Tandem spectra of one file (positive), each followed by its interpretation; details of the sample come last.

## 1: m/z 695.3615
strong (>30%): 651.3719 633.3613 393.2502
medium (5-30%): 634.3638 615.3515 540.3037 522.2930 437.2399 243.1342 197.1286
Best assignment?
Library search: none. No formula scored well. Losses from the precursor: CO2 to 651.3719. RT 2.8 min.

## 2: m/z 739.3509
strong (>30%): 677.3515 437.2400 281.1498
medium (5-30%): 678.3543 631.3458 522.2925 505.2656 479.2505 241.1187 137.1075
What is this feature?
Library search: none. No formula scored well. Low-mass fragments fit 137.1075 C8H13N2+. RT 2.8 min.

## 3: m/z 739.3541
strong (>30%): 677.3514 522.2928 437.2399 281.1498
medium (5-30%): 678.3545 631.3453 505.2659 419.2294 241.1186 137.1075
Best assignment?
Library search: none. No formula scored well. Low-mass fragments fit 137.1075 C8H13N2+. RT 2.8 min.

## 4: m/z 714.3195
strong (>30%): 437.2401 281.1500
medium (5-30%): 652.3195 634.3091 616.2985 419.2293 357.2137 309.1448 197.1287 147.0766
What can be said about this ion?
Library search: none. Formula candidates: C31H48N5O14+, score 0.15. Low-mass fragments fit 147.0766 C5H11N2O3+. RT 2.9 min.

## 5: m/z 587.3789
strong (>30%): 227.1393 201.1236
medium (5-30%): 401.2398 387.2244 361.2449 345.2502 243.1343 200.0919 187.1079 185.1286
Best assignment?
[M+H]+ of C27H50N6O8; best candidate, uncertain: CC(=O)NCCCCCNC(=O)CCC(=O)N(O)CCCCCNC(=O)CCC(=O)N(O)CCCCCNC(C)=O. Likely class: Fatty Acyls. Confidence 0.54. RT 2.9 min.
Ranked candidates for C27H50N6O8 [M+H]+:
  54% CC(=O)NCCCCCNC(=O)CCC(=O)N(O)CCCCCNC(=O)CCC(=O)N(O)CCCCCNC(C)=O
  12% CC(=O)NCCCCCNC(=O)CCC(=O)NCCCCCN(O)C(=O)CCC(=O)NCCCCCN(O)C(C)=O
  34% something else
Annotated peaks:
  401.2398 C18H33N4O6+
  387.2244 C17H31N4O6+
  361.2449 C16H33N4O5+
  345.2502 C16H33N4O4+
  243.1343 C11H19N2O4+
  227.1393 C11H19N2O3+
  201.1236 C9H17N2O3+
  200.0919 C9H14NO4+
  187.1079 C8H15N2O3+
  185.1286 C9H17N2O2+

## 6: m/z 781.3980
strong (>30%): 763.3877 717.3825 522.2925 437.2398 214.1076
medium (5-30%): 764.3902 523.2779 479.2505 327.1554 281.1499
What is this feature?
Ion formula probably C36H57N6O13+. This ion alone may not settle the call. Confidence 0.65. RT 2.9 min.
Annotated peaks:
  763.3877 C36H55N6O12+ loss of H2O
  717.3825 C35H53N6O10+ loss of CH2O2 + H2O
  327.1554 C15H23N2O6+
  281.1499 C14H21N2O4+
  214.1076 C10H16NO4+

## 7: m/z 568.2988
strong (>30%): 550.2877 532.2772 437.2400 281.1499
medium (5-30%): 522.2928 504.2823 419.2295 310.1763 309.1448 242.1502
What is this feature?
Ion formula probably C26H42N5O9+. This scan alone may not settle the call. Confidence 0.70. RT 2.9 min.
Annotated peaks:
  550.2877 C26H40N5O8+ loss of H2O
  532.2772 C26H38N5O7+ loss of 2 H2O
  522.2928 C25H40N5O7+ loss of CH2O2
  504.2823 C25H38N5O6+ loss of CH2O2 + H2O
  437.2400 C21H33N4O6+
  419.2295 C21H31N4O5+
  310.1763 C15H24N3O4+
  309.1448 C15H21N2O5+
  281.1499 C14H21N2O4+
  242.1502 C11H20N3O3+

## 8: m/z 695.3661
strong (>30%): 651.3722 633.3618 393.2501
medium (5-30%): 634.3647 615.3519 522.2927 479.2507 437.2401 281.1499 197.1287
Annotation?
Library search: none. No formula scored well. RT 2.9 min.

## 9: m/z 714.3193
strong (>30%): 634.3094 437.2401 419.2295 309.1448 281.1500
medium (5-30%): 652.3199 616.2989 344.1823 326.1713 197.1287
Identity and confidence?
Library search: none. No formula scored well. RT 2.9 min.

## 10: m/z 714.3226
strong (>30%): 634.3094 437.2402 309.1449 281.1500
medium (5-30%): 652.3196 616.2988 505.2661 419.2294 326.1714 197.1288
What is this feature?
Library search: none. No formula scored well. RT 2.9 min.

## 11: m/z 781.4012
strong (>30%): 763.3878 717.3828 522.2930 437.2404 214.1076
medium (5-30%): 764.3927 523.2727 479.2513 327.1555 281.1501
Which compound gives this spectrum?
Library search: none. No formula scored well. RT 3.0 min.

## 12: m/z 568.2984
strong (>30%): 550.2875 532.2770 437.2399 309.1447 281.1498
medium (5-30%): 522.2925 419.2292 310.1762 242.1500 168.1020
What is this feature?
C26H42N5O9+; most likely C26H41N5O9 as [M+H]+. No structure assigned. Likely class: Polypeptides. This scan alone may not settle the call. Confidence 0.86. RT 3.0 min.
Annotated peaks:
  550.2875 C26H40N5O8+ loss of H2O
  532.2770 C26H38N5O7+ loss of 2 H2O
  522.2925 C25H40N5O7+ loss of CH2O2
  437.2399 C21H33N4O6+
  310.1762 C15H24N3O4+
  309.1447 C15H21N2O5+
  281.1498 C14H21N2O4+
  242.1500 C11H20N3O3+
  168.1020 C9H14NO2+

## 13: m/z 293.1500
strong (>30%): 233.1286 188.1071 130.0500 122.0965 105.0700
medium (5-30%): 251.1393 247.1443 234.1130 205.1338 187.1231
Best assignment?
[M+H]+ of C15H20N2O4; best candidate, uncertain: 2-acetamido-5-oxo-5-(2-phenylethylamino)pentanoic acid, CC(=O)NC(CCC(=O)NCCc1ccccc1)C(=O)O. Likely class: Carboxylic acids and derivatives. Confidence 0.69. RT 3.0 min.
Ranked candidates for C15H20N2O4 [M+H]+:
  69% 2-acetamido-5-oxo-5-(2-phenylethylamino)pentanoic acid, CC(=O)NC(CCC(=O)NCCc1ccccc1)C(=O)O
  31% something else
Annotated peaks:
  251.1393 C13H19N2O3+ loss of C2H2O
  247.1443 C14H19N2O2+ loss of CH2O2
  234.1130 C13H16NO3+ loss of C2H5NO
  233.1286 C13H17N2O2+ loss of C2H4O2
  205.1338 C12H17N2O+ loss of C3H4O3
  188.1071 C12H14NO+
  187.1231 C12H15N2+
  130.0500 C5H8NO3+
  122.0965 C8H12N+
  105.0700 C8H9+

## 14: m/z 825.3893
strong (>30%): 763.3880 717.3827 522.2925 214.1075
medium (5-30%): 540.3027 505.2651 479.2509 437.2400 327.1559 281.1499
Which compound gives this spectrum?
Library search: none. No formula scored well. RT 3.0 min.

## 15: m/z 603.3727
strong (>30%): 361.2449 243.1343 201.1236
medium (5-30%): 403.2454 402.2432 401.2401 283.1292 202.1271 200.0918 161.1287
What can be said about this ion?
[M+H]+ of C27H50N6O9; probably CC(=O)NCCCCCN(O)C(=O)CCC(=O)NCCCCCN(O)C(=O)CCC(=O)NCCCCCN(O)C(C)=O or a near isomer. Likely class: Fatty Acyls. Confidence 0.71. RT 3.1 min.
Ranked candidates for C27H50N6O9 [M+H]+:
  18% CC(=O)NCCCCCN(O)C(=O)CCC(=O)NCCCCCN(O)C(=O)CCC(=O)NCCCCCN(O)C(C)=O
  82% something else
Annotated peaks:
  401.2401 C18H33N4O6+
  361.2449 C16H33N4O5+
  283.1292 C13H19N2O5+
  243.1343 C11H19N2O4+
  201.1236 C9H17N2O3+
  200.0918 C9H14NO4+
  161.1287 C7H17N2O2+

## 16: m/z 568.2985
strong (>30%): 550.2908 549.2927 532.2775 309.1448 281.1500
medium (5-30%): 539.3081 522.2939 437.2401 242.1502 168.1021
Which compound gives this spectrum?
C26H42N5O9+; most likely C26H41N5O9 as [M+H]+. No structure assigned. Likely class: Polypeptides. This scan alone may not settle the call. Confidence 0.84. RT 3.1 min.
Annotated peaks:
  532.2775 C26H38N5O7+ loss of 2 H2O
  522.2939 C25H40N5O7+ loss of CH2O2
  437.2401 C21H33N4O6+
  309.1448 C15H21N2O5+
  281.1500 C14H21N2O4+
  242.1502 C11H20N3O3+
  168.1021 C9H14NO2+

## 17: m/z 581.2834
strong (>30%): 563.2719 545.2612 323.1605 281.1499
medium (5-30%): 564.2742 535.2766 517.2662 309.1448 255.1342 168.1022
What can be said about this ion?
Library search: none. Formula candidates: C27H41N4O10+, score 0.09. Losses from the precursor: H2O to 563.2719. Low-mass fragments fit 168.1022 C9H14NO2+. RT 3.1 min.

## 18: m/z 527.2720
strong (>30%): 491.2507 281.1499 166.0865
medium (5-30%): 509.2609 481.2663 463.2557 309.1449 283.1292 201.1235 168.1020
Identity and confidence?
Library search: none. Formula candidates: C24H39N4O9+, score 0.55. Top candidate: [M+H]+ of C24H38N4O9. Assuming C24H39N4O9+: assigned ions: 509.2609 C24H37N4O8+, 491.2507 C24H35N4O7+, 481.2663 C23H37N4O7+, 463.2557 C23H35N4O6+, 309.1449 C15H21N2O5+, 283.1292 C13H19N2O5+, 281.1499 C14H21N2O4+, 201.1235 C9H17N2O3+, 168.1020 C9H14NO2+, 166.0865 C9H12NO2+. Losses from the precursor: H2O to 509.2609, 2 H2O to 491.2507, CH2O2 to 481.2663, CH2O2 + H2O to 463.2557. RT 3.1 min.

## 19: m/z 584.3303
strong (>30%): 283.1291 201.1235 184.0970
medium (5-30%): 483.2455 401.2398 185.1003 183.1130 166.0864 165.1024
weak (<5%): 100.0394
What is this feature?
C27H46N5O9+; most likely C27H45N5O9 as [M+H]+. No structure assigned. Confidence 0.78. RT 3.1 min.
Annotated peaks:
  483.2455 C22H35N4O8+
  401.2398 C18H33N4O6+
  283.1291 C13H19N2O5+
  201.1235 C9H17N2O3+
  184.0970 C9H14NO3+
  183.1130 C9H15N2O2+
  166.0864 C9H12NO2+
  165.1024 C9H13N2O+
  100.0394 C4H6NO2+

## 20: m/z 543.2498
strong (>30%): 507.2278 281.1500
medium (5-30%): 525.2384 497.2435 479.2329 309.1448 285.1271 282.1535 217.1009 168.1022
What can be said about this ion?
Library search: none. Formula candidates: C32H35N2O6+, score 0.89. Top candidate: [M+H]+ of C32H34N2O6. Assuming C32H35N2O6+: main product ions: 525.2384 C32H33N2O5+, 507.2278 C32H31N2O4+, 497.2435 C31H33N2O4+, 479.2329 C31H31N2O3+, 309.1448 C15H21N2O5+, 285.1271 C21H17O+, 281.1500 C14H21N2O4+, 217.1009 C17H13+, 168.1022 C9H14NO2+. Losses from the precursor: H2O to 525.2384, 2 H2O to 507.2278, CH2O2 to 497.2435, CH2O2 + H2O to 479.2329. RT 3.3 min.

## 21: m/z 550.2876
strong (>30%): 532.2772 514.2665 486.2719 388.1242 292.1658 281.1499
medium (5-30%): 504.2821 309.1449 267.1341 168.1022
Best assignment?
Ion formula probably C26H40N5O8+. This ion alone may not settle the call. Confidence 0.65. RT 3.3 min.
Annotated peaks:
  532.2772 C26H38N5O7+ loss of H2O
  514.2665 C26H36N5O6+ loss of 2 H2O
  504.2821 C25H38N5O6+ loss of CH2O2
  486.2719 C25H36N5O5+ loss of CH2O2 + H2O
  309.1449 C15H21N2O5+
  292.1658 C15H22N3O3+
  281.1499 C14H21N2O4+
  267.1341 C13H19N2O4+
  168.1022 C9H14NO2+

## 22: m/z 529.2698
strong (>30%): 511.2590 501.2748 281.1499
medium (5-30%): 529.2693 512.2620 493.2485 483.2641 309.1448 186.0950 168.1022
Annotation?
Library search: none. Formula candidates: C24H41N4O7S+, score 0.35. Losses from the precursor: H2O to 511.2590, CO to 501.2748, CH2O2 to 483.2641. Low-mass fragments fit 168.1022 C9H14NO2+. RT 3.4 min.

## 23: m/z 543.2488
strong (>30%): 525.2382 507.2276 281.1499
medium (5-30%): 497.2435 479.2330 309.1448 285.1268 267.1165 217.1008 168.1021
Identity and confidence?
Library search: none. Formula candidates: C24H39N4O8S+, score 0.61. Top candidate: [M+H]+ of C24H38N4O8S. Assuming C24H39N4O8S+: fragments: 525.2382 C24H37N4O7S+, 507.2276 C24H35N4O6S+, 497.2435 C23H37N4O6S+, 479.2330 C23H35N4O5S+, 309.1448 C15H21N2O5+, 281.1499 C14H21N2O4+, 168.1021 C9H14NO2+. Losses from the precursor: H2O to 525.2382, 2 H2O to 507.2276, CH2O2 to 497.2435, CH2O2 + H2O to 479.2330. RT 3.4 min.

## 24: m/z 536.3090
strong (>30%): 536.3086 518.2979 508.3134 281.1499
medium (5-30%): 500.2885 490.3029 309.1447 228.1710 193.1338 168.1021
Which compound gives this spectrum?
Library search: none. No formula scored well. Losses from the precursor: H2O to 518.2979, CO to 508.3134, CH2O2 to 490.3029. Low-mass fragments fit 168.1021 C9H14NO2+. RT 3.4 min.

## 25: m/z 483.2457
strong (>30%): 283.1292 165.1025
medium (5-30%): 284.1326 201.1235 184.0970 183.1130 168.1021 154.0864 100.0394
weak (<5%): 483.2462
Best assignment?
Ion formula probably C22H35N4O8+. Confidence 0.57. RT 3.4 min.
Annotated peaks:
  483.2462 precursor
  283.1292 C13H19N2O5+
  201.1235 C9H17N2O3+
  184.0970 C9H14NO3+
  183.1130 C9H15N2O2+
  168.1021 C9H14NO2+
  165.1025 C9H13N2O+
  154.0864 C8H12NO2+
  100.0394 C4H6NO2+

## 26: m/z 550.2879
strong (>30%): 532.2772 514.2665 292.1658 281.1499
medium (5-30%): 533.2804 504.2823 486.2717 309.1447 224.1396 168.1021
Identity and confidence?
Ion formula probably C26H40N5O8+. This ion alone may not settle the call. Confidence 0.80. RT 3.4 min.
Annotated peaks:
  532.2772 C26H38N5O7+ loss of H2O
  514.2665 C26H36N5O6+ loss of 2 H2O
  504.2823 C25H38N5O6+ loss of CH2O2
  486.2717 C25H36N5O5+ loss of CH2O2 + H2O
  309.1447 C15H21N2O5+
  292.1658 C15H22N3O3+
  281.1499 C14H21N2O4+
  224.1396 C11H18N3O2+
  168.1021 C9H14NO2+

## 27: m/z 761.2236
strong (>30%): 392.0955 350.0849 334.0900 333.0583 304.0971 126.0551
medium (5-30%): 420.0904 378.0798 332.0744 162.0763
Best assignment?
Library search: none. No formula scored well. Low-mass fragments fit 162.0763 C6H12NO4+, 126.0551 C6H8NO2+. RT 3.4 min.

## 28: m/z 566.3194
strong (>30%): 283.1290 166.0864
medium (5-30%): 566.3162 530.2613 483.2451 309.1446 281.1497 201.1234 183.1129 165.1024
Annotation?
Ion formula probably C27H44N5O8+. This ion alone may not settle the call. Confidence 0.67. RT 3.5 min.
Annotated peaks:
  566.3162 precursor
  483.2451 C22H35N4O8+ loss of C5H9N
  309.1446 C15H21N2O5+
  283.1290 C13H19N2O5+
  281.1497 C14H21N2O4+
  201.1234 C9H17N2O3+
  183.1129 C9H15N2O2+
  166.0864 C9H12NO2+
  165.1024 C9H13N2O+

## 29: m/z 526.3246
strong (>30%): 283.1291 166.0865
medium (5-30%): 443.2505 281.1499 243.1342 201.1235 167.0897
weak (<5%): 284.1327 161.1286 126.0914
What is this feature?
C25H44N5O7+; most likely C25H43N5O7 as [M+H]+. No structure assigned. Confidence 0.72. RT 3.5 min.
Annotated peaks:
  443.2505 C20H35N4O7+ loss of C5H9N
  283.1291 C13H19N2O5+
  281.1499 C14H21N2O4+
  243.1342 C11H19N2O4+
  201.1235 C9H17N2O3+
  166.0865 C9H12NO2+
  161.1286 C7H17N2O2+
  126.0914 C7H12NO+

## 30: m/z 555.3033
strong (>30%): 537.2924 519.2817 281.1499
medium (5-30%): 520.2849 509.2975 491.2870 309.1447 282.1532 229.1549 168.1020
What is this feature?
Ion formula probably C26H43N4O9+. This ion alone may not settle the call. Confidence 0.75. RT 3.6 min.
Annotated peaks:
  537.2924 C26H41N4O8+ loss of H2O
  519.2817 C26H39N4O7+ loss of 2 H2O
  509.2975 C25H41N4O7+ loss of CH2O2
  491.2870 C25H39N4O6+ loss of CH2O2 + H2O
  309.1447 C15H21N2O5+
  281.1499 C14H21N2O4+
  229.1549 C11H21N2O3+
  168.1020 C9H14NO2+

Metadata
Organism: Streptomyces sp.
Acquired on: Q Exactive
Sample: time: 14 days; extract: methanol; method: C18 reversed phase, positive mode DDA, Q Exactive; medium: ISP-2 agar; material: culture extract
Data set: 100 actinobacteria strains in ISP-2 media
